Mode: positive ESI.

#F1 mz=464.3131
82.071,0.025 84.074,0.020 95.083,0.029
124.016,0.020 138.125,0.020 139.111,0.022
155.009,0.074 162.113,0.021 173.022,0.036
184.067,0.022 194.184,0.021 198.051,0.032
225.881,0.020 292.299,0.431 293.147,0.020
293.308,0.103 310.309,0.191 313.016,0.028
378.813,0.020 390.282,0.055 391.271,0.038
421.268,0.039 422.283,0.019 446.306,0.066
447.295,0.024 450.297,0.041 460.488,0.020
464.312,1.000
Probably LPE O-18:2, C23H46NO6P, as [M+H]+. Confidence 0.82. RT = 527 s.
Assigned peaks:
- 139.111 C9H15O+
- 155.009 C3H8O5P+
- 198.051 C5H13NO5P+
- 292.299 C20H38N+
- 310.309 C20H40NO+
- 421.268 C21H42O6P+
- 450.297 C22H45NO6P+
- 464.312 C23H47NO6P+ (precursor)

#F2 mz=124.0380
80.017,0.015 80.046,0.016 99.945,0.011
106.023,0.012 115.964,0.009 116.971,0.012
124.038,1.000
Best ion formula, uncertain: C6H6NO2+. A better scan would help confirm this. RT = 541 s

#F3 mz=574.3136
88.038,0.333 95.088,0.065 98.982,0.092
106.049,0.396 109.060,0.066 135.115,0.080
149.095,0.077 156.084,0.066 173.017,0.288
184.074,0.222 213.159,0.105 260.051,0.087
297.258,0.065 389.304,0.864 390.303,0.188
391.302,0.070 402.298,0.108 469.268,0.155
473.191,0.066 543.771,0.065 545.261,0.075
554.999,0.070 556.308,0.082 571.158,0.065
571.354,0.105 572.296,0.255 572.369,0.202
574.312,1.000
Probably LPS 22:4, C28H48NO9P, as [M+H]+. Confidence 0.75. RT = 535 s.
Assigned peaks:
- 88.038 C3H6NO2+
- 106.049 C3H8NO3+
- 135.115 C10H15+
- 149.095 C10H13O+
- 184.074 C12H10NO+
- 260.051 C6H15NO8P+
- 389.304 C25H41O3+
- 391.302 C21H43O6+
- 402.298 C25H40NO3+
- 469.268 C25H42O6P+
- 473.191 C22H34O9P+
- 574.312 C28H49NO9P+ (precursor)

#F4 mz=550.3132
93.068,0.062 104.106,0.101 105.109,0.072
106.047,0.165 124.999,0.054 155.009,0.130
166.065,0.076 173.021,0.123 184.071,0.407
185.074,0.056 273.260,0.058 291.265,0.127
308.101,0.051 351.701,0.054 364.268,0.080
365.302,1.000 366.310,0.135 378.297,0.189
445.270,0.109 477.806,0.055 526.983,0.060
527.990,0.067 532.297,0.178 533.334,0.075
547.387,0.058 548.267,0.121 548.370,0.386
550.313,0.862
Tentatively the lipid LPS 20:2 (C26H48NO9P, [M+H]+). Confidence 0.57. RT = 538 s.
Assigned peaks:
- 93.068 C7H9+
- 104.106 C5H14NO+
- 124.999 C2H6O4P+
- 155.009 C3H8O5P+
- 166.065 C12H8N+
- 184.071 C5H15NO4P+
- 291.265 C20H35O+
- 364.268 C18H38NO6+
- 365.302 C23H41O3+
- 366.310 C19H45NO3P+
- 378.297 C23H40NO3+
- 445.270 C23H42O6P+
- 532.297 C26H47NO8P+
- 550.313 C26H49NO9P+ (precursor)

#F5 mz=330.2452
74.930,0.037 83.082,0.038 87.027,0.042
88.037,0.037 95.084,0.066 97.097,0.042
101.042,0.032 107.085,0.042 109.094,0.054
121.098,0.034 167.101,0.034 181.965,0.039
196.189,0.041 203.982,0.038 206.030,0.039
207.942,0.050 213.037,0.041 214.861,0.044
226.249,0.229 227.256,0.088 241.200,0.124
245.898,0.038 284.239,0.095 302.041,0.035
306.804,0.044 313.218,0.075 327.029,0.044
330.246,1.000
Losses from the precursor: NH3 to 313.218, CH2O2 to 284.239. By mass alone: 107.085 C8H11+, 95.084 C7H11+. RT = 537 s

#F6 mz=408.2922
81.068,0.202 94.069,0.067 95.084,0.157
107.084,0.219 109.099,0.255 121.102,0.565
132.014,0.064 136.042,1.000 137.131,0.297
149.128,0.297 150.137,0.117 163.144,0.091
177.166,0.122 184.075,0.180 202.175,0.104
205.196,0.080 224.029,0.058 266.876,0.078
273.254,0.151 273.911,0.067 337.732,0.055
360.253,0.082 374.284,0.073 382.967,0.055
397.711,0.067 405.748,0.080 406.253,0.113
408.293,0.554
By mass alone: 137.131 C10H17+, 107.084 C8H11+. RT = 537 s

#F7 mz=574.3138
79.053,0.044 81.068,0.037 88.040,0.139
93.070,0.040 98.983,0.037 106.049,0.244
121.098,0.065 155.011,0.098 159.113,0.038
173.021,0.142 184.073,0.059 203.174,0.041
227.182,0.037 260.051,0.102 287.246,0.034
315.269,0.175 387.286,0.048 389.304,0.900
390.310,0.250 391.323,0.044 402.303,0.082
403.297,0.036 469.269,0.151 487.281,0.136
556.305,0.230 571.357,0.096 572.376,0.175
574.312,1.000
Tentatively the lipid LPS 22:4 (C28H48NO9P, [M+H]+). Confidence 0.54. RT = 533 s.
Assigned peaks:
- 79.053 C6H7+
- 88.040 C3H6NO2+
- 93.070 C7H9+
- 98.983 H4O4P+
- 106.049 C3H8NO3+
- 260.051 C6H15NO8P+
- 387.286 C25H39O3+
- 389.304 C25H41O3+
- 469.269 C25H42O6P+
- 574.312 C28H49NO9P+ (precursor)

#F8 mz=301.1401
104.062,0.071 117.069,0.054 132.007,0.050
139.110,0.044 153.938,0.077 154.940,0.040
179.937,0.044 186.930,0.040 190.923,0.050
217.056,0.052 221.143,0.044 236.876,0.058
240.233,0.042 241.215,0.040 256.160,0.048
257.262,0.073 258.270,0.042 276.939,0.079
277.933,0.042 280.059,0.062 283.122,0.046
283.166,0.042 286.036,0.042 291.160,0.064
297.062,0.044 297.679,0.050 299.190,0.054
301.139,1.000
Composition C16H22NaO4+; not identified further. Another ion of the same compound would help confirm this. RT = 542 s

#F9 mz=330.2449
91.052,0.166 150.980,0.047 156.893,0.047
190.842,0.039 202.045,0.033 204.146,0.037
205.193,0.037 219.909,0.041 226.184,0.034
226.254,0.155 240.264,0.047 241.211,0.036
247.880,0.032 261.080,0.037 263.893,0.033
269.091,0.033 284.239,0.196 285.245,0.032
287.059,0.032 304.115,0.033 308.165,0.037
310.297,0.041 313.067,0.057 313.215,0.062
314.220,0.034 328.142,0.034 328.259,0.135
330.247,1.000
Losses from the precursor: NH3 to 313.215, CH2O2 to 284.239. RT = 539 s

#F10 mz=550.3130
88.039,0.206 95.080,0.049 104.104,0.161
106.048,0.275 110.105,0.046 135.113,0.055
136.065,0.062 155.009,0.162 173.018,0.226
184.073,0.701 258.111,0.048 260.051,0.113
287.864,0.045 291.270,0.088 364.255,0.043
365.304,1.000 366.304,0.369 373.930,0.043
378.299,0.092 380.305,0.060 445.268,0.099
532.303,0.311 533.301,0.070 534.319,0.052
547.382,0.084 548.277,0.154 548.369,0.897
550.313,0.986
Tentatively the lipid LPS 20:2 (C26H48NO9P, [M+H]+). Confidence 0.58. RT = 537 s.
Assigned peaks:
- 88.039 C3H6NO2+
- 106.048 C3H8NO3+
- 155.009 C3H8O5P+
- 173.018 C3H10O6P+
- 258.111 C15H16NO3+
- 260.051 C6H15NO8P+
- 365.304 C23H41O3+
- 378.299 C23H40NO3+
- 445.268 C23H42O6P+
- 532.303 C26H47NO8P+
- 550.313 C26H49NO9P+ (precursor)

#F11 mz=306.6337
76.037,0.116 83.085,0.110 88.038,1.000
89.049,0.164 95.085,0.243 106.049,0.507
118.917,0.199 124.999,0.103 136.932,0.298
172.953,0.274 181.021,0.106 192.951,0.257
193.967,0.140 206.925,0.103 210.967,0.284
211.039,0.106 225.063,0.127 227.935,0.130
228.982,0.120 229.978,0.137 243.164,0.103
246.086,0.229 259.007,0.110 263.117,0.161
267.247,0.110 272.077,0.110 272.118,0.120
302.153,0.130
By mass alone: 106.049 C3H8NO3+, 95.085 C7H11+, 88.038 C3H6NO2+, 83.085 C6H11+, 76.037 C2H6NO2+. RT = 530 s

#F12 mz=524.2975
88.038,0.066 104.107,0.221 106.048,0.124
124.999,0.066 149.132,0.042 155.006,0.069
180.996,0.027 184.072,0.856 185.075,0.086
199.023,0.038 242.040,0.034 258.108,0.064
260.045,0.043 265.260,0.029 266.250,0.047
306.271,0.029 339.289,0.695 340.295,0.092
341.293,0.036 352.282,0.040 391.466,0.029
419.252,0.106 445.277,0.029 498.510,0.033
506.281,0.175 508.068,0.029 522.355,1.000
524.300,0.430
Composition C24H47NO9P+; not identified further. Likely class: Glycerophospholipids. Confidence 1.00. RT = 527 s.
Assigned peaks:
- 88.038 C3H6NO2+
- 104.107 C5H14NO+
- 124.999 C2H6O4P+
- 149.132 C11H17+
- 184.072 C5H15NO4P+
- 258.108 C8H21NO6P+
- 260.045 C13H11NO3P+
- 339.289 C21H39O3+
- 419.252 C21H40O6P+
- 506.281 C24H45NO8P+
- 524.300 C24H47NO9P+ (precursor)

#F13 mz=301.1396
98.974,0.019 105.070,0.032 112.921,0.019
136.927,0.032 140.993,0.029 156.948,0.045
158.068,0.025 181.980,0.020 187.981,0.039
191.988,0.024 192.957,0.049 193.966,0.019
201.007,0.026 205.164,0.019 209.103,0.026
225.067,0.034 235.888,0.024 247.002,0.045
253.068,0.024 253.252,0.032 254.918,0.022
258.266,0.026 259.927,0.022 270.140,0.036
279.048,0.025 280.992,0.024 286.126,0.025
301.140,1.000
Composition C16H22NaO4+; not identified further. Another ion of the same compound would help confirm this. RT = 540 s

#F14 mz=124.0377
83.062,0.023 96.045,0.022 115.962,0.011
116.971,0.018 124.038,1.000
Best ion formula, uncertain: C6H6NO2+. RT = 536 s

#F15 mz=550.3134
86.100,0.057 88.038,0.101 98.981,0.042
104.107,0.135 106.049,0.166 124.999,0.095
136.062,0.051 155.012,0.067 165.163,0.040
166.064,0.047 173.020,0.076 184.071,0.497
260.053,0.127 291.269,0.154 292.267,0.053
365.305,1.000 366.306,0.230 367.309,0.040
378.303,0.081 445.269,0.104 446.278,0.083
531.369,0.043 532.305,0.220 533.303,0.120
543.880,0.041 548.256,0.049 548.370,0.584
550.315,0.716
Tentatively the lipid LPS 20:2 (C26H48NO9P, [M+H]+). Confidence 0.58. RT = 536 s.
Assigned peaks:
- 88.038 C3H6NO2+
- 104.107 C5H14NO+
- 106.049 C3H8NO3+
- 124.999 C2H6O4P+
- 165.163 C12H21+
- 166.064 C12H8N+
- 173.020 C3H10O6P+
- 184.071 C5H15NO4P+
- 260.053 C13H10NO5+
- 365.305 C23H41O3+
- 445.269 C23H42O6P+
- 550.315 C26H49NO9P+ (precursor)

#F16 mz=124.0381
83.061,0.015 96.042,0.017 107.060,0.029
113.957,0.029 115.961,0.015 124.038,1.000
Best ion formula, uncertain: C6H6NO2+. A better scan would help confirm this. RT = 540 s

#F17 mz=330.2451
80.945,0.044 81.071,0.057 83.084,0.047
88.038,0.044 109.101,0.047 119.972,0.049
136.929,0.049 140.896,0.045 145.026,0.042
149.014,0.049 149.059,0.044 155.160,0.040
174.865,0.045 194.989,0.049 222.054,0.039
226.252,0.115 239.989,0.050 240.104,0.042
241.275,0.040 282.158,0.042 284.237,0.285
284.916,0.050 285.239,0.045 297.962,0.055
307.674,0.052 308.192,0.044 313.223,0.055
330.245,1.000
Losses from the precursor: CH2O2 to 284.237. By mass alone: 109.101 C8H13+, 88.038 C3H6NO2+, 83.084 C6H11+. Tentative formulas, best first: C18H36NO2S+, score 0.13. RT = 542 s

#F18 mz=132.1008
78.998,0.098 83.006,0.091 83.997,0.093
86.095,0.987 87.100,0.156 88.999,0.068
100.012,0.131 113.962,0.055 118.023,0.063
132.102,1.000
Tentatively Leucine, CC(C)CC(N)C(=O)O or a related isomer (C6H13NO2, [M+H]+). A better scan would help confirm this. Confidence 0.67. RT = 539 s.
Chance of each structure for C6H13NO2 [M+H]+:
- Leucine, CC(C)CC(N)C(=O)O: 0.67
- Isoleucine, CCC(C)C(N)C(=O)O: 0.04
- not listed: 0.29
Assigned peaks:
- 86.095 C5H12N+
- 132.102 C6H14NO2+ (precursor)

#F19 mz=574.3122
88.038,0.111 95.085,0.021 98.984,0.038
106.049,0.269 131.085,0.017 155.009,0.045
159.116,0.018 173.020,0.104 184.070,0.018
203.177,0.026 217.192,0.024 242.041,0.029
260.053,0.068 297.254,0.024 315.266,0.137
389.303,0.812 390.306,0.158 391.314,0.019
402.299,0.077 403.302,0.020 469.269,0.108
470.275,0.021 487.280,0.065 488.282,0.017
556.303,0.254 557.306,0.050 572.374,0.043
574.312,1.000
Tentatively the lipid LPS 22:4 (C28H48NO9P, [M+H]+). Confidence 0.56. RT = 531 s.
Assigned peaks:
- 88.038 C3H6NO2+
- 98.984 H4O4P+
- 106.049 C3H8NO3+
- 155.009 C3H8O5P+
- 173.020 C3H10O6P+
- 315.266 C22H35O+
- 389.303 C25H41O3+
- 402.299 C25H40NO3+
- 469.269 C25H42O6P+
- 487.280 C25H44O7P+
- 556.303 C28H47NO8P+
- 574.312 C28H49NO9P+ (precursor)

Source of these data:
Source: Mus musculus
MS platform: Bruker impact HD (Q-TOF)
Run details: time: embryonic day 15.5
Title: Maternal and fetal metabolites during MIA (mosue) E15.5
